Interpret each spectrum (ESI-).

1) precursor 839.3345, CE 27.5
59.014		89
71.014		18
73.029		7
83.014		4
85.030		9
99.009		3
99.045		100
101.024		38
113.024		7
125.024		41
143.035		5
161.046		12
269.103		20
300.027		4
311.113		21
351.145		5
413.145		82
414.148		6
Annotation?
Best ion formula, uncertain: C40H55O19-. (p = 0.82).
Annotated peaks: m/z 161.046 C6H9O5-; m/z 143.035 C6H7O4-; m/z 125.024 C6H5O3-; m/z 113.024 C5H5O3-; m/z 101.024 C4H5O3-; m/z 99.045 C5H7O2-; m/z 85.030 C4H5O2-; m/z 83.014 C4H3O2-; m/z 73.029 C3H5O2-; m/z 71.014 C3H3O2-; m/z 59.014 C2H3O2-

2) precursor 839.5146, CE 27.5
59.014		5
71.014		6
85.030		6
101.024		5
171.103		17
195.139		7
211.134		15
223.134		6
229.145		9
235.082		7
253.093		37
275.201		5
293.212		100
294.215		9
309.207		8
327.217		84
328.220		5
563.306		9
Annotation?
Low-mass fragments fit 85.030 C4H5O2-, 71.014 C3H3O2-.

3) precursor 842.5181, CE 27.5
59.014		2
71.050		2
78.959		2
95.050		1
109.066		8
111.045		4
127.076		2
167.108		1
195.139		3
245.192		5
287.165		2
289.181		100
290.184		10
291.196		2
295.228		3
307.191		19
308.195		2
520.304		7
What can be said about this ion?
Best ion formula, uncertain: C44H77NO12P-.

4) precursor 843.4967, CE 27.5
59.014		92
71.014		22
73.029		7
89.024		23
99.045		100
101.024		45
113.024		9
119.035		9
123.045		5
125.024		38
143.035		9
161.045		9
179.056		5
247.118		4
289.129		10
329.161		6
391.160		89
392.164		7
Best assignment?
Low-mass fragments fit 125.024 C6H5O3-, 123.045 C7H7O2-, 113.024 C5H5O3-, 101.024 C4H5O3-, 99.045 C5H7O2-, 89.024 C3H5O3-, 73.029 C3H5O2-, 71.014 C3H3O2-, 59.014 C2H3O2-. Possible markers: 89.024 (lactate).

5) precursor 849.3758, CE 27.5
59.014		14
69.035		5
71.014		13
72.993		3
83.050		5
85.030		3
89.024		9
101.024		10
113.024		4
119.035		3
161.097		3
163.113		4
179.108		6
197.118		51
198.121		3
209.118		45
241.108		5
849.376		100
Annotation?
Best ion formula, uncertain: C39H61O20-. (p = 0.77).
Annotated peaks: m/z 849.376 C39H61O20- precursor; m/z 209.118 C12H17O3-; m/z 197.118 C11H17O3-; m/z 179.108 C11H15O2-; m/z 163.113 C11H15O-; m/z 161.097 C11H13O-; m/z 119.035 C4H7O4-; m/z 113.024 C5H5O3-; m/z 101.024 C4H5O3-; m/z 89.024 C3H5O3-; m/z 85.030 C4H5O2-; m/z 83.050 C5H7O-; m/z 72.993 C2HO3-; m/z 71.014 C3H3O2-; m/z 69.035 C4H5O-; m/z 59.014 C2H3O2-

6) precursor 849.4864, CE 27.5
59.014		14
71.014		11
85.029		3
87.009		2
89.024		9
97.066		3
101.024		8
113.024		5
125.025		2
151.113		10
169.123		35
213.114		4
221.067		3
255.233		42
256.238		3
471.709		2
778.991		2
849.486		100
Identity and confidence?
C42H73O17-; most likely C42H74O17 as [M-H]-. No structure assigned. (p = 0.83).
Annotated peaks: m/z 849.486 C42H73O17- precursor; m/z 221.067 C8H13O7-; m/z 213.114 C11H17O4-; m/z 169.123 C10H17O2-; m/z 151.113 C10H15O-; m/z 125.025 C6H5O3-; m/z 113.024 C5H5O3-; m/z 101.024 C4H5O3-; m/z 97.066 C6H9O-; m/z 89.024 C3H5O3-; m/z 87.009 C3H3O3-; m/z 85.029 C4H5O2-; m/z 71.014 C3H3O2-; m/z 59.014 C2H3O2-

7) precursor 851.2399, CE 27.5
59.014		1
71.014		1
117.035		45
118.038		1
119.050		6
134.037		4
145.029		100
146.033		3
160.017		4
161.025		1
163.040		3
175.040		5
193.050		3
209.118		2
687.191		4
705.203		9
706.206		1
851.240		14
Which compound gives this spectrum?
[M-H]- of C42H44O19; a weak lead is COc1cc(C=CC(=O)OCC2OC(COC(=O)C=Cc3ccc(O)cc3)(OC3OC(COC(C)=O)C(O)C(O)C3O)C(OC(=O)C=Cc3ccc(O)cc3)C2O)ccc1O or something close to it. (p = 0.52).
Annotated peaks: m/z 851.240 C42H43O19- precursor; m/z 175.040 C10H7O3-; m/z 145.029 C9H5O2-; m/z 119.050 C8H7O-; m/z 117.035 C8H5O-

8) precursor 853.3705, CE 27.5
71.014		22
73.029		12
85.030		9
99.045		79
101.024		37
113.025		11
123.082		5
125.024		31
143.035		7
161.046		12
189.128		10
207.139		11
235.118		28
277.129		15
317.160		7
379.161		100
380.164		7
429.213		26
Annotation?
Low-mass fragments fit 125.024 C6H5O3-, 123.082 C8H11O-, 113.025 C5H5O3-, 101.024 C4H5O3-, 99.045 C5H7O2-, 85.030 C4H5O2-, 73.029 C3H5O2-, 71.014 C3H3O2-.

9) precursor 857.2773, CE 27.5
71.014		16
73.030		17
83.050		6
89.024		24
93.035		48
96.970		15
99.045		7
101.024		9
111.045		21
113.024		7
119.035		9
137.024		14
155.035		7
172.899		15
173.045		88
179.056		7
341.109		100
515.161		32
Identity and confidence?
Best ion formula, uncertain: C31H53O27-. (p = 0.50).
Annotated peaks: m/z 179.056 C6H11O6-; m/z 173.045 C7H9O5-; m/z 155.035 C7H7O4-; m/z 137.024 C7H5O3-; m/z 119.035 C4H7O4-; m/z 113.024 C5H5O3-; m/z 111.045 C6H7O2-; m/z 101.024 C4H5O3-; m/z 99.045 C5H7O2-; m/z 93.035 C6H5O-; m/z 89.024 C3H5O3-; m/z 83.050 C5H7O-; m/z 73.030 C3H5O2-; m/z 71.014 C3H3O2-

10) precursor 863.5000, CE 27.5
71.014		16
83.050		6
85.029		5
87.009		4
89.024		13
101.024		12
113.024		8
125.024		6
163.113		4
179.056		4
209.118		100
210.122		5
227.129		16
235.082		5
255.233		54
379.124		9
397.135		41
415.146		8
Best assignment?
Best ion formula, uncertain: C43H75O17-. (p = 0.62).
Annotated peaks: m/z 209.118 C12H17O3-; m/z 179.056 C6H11O6-; m/z 125.024 C6H5O3-; m/z 113.024 C5H5O3-; m/z 101.024 C4H5O3-; m/z 89.024 C3H5O3-; m/z 87.009 C3H3O3-; m/z 85.029 C4H5O2-; m/z 83.050 C5H7O-; m/z 71.014 C3H3O2-

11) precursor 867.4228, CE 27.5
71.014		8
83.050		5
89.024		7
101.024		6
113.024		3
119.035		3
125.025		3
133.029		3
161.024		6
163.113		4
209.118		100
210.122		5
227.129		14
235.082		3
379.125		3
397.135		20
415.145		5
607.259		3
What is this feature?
Low-mass fragments fit 101.024 C4H5O3-, 89.024 C3H5O3-, 71.014 C3H3O2-.

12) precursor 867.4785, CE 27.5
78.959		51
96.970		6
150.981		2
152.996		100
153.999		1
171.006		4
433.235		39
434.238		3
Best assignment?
Best ion formula, uncertain: C42H77O14P2-. (p = 0.78).
Annotated peaks: m/z 152.996 C3H6O5P-; m/z 96.970 H2O4P-; m/z 78.959 O3P-

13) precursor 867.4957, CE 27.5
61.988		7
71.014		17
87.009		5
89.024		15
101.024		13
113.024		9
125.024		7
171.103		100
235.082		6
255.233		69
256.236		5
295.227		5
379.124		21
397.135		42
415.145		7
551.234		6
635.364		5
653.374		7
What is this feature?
Best ion formula, uncertain: C42H75O18-. (p = 0.81).
Annotated peaks: m/z 171.103 C9H15O3-; m/z 125.024 C6H5O3-; m/z 113.024 C5H5O3-; m/z 101.024 C4H5O3-; m/z 89.024 C3H5O3-; m/z 87.009 C3H3O3-; m/z 71.014 C3H3O2-

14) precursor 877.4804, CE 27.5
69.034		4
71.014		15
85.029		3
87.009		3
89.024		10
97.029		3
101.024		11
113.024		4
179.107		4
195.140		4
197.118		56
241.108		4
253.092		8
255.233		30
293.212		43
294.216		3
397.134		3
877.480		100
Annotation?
Best ion formula, uncertain: C43H73O18-. (p = 0.59).
Annotated peaks: m/z 877.480 C43H73O18- precursor; m/z 197.118 C11H17O3-; m/z 195.140 C12H19O2-; m/z 179.107 C11H15O2-; m/z 113.024 C5H5O3-; m/z 101.024 C4H5O3-; m/z 97.029 C5H5O2-; m/z 89.024 C3H5O3-; m/z 87.009 C3H3O3-; m/z 85.029 C4H5O2-; m/z 71.014 C3H3O2-; m/z 69.034 C4H5O-

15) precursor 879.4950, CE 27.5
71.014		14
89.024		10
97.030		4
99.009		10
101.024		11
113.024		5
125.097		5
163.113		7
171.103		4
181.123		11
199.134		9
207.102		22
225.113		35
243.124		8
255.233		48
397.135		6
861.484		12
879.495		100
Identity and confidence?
C43H75O18-; most likely C43H76O18 as [M-H]-. No structure assigned. (p = 0.90).
Annotated peaks: m/z 879.495 C43H75O18- precursor; m/z 243.124 C12H19O5-; m/z 225.113 C12H17O4-; m/z 207.102 C12H15O3-; m/z 199.134 C11H19O3-; m/z 181.123 C11H17O2-; m/z 171.103 C9H15O3-; m/z 163.113 C11H15O-; m/z 125.097 C8H13O-; m/z 113.024 C5H5O3-; m/z 101.024 C4H5O3-; m/z 99.009 C4H3O3-; m/z 97.030 C5H5O2-; m/z 89.024 C3H5O3-; m/z 71.014 C3H3O2-

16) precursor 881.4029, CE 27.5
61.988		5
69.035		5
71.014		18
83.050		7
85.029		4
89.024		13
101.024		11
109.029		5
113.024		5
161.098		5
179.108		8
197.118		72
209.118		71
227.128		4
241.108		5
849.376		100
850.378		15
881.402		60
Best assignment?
Low-mass fragments fit 113.024 C5H5O3-, 101.024 C4H5O3-, 89.024 C3H5O3-, 83.050 C5H7O-, 71.014 C3H3O2-.

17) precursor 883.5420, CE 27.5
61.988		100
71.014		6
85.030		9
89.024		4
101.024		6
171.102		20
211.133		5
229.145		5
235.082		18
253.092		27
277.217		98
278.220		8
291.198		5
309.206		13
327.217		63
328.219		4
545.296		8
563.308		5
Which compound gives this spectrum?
Low-mass fragments fit 101.024 C4H5O3-, 85.030 C4H5O2-, 71.014 C3H3O2-.

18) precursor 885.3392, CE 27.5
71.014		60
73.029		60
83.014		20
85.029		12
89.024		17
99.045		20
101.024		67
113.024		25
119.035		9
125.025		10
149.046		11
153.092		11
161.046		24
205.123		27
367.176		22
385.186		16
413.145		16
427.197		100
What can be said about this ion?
Low-mass fragments fit 125.025 C6H5O3-, 113.024 C5H5O3-, 101.024 C4H5O3-, 99.045 C5H7O2-, 89.024 C3H5O3-, 85.029 C4H5O2-, 83.014 C4H3O2-, 73.029 C3H5O2-, 71.014 C3H3O2-. Possible markers: 113.024 (hexuronic acid or hexose fragment), 89.024 (lactate).

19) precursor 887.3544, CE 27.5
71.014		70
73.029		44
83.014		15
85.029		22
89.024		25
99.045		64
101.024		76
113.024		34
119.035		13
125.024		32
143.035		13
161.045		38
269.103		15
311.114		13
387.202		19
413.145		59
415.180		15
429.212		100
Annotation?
Best ion formula, uncertain: C41H59O21-. (p = 0.65).
Annotated peaks: m/z 311.114 C15H19O7-; m/z 269.103 C13H17O6-; m/z 161.045 C6H9O5-; m/z 143.035 C6H7O4-; m/z 125.024 C6H5O3-; m/z 119.035 C4H7O4-; m/z 113.024 C5H5O3-; m/z 101.024 C4H5O3-; m/z 99.045 C5H7O2-; m/z 89.024 C3H5O3-; m/z 85.029 C4H5O2-; m/z 83.014 C4H3O2-; m/z 73.029 C3H5O2-; m/z 71.014 C3H3O2-

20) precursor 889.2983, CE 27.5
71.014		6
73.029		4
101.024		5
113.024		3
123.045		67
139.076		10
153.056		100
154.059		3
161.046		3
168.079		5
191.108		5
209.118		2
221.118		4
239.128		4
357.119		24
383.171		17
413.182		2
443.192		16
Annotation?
Best ion formula, uncertain: C39H53O23-. (p = 0.82).
Annotated peaks: m/z 191.108 C12H15O2-; m/z 153.056 C8H9O3-; m/z 139.076 C8H11O2-; m/z 123.045 C7H7O2-; m/z 101.024 C4H5O3-; m/z 73.029 C3H5O2-; m/z 71.014 C3H3O2-

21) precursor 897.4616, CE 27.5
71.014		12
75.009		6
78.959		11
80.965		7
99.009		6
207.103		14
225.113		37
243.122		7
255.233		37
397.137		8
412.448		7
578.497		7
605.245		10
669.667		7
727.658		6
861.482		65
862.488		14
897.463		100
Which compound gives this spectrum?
Low-mass fragments fit 99.009 C4H3O3-, 75.009 C2H3O3-, 71.014 C3H3O2-.

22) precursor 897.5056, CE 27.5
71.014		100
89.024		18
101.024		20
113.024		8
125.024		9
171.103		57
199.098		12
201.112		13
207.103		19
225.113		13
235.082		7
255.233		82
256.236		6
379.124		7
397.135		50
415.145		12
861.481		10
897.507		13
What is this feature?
C43H77O19-; most likely C43H78O19 as [M-H]-. No structure assigned. (p = 0.80).
Annotated peaks: m/z 897.507 C43H77O19- precursor; m/z 235.082 C9H15O7-; m/z 207.103 C12H15O3-; m/z 199.098 C10H15O4-; m/z 171.103 C9H15O3-; m/z 125.024 C6H5O3-; m/z 113.024 C5H5O3-; m/z 101.024 C4H5O3-; m/z 89.024 C3H5O3-; m/z 71.014 C3H3O2-

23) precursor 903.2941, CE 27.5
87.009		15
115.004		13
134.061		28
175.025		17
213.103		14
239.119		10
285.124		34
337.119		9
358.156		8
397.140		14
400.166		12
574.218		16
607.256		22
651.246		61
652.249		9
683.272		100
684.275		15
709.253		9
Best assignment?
Low-mass fragments fit 134.061 C8H8NO-, 115.004 C4H3O4-, 87.009 C3H3O3-.

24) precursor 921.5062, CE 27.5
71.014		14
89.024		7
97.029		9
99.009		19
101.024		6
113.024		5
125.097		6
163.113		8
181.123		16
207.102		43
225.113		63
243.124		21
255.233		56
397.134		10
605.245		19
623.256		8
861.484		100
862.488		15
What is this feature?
Best ion formula, uncertain: C45H77O19-.

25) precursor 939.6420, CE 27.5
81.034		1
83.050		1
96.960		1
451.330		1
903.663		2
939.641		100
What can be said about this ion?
Low-mass fragments fit 83.050 C5H7O-, 81.034 C5H5O-.

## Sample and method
Species named by the depositors: Canna indica
Instrument: Q Exactive
Title: Reference metabolome of Canna indica, several tissues, redundant spectra removed
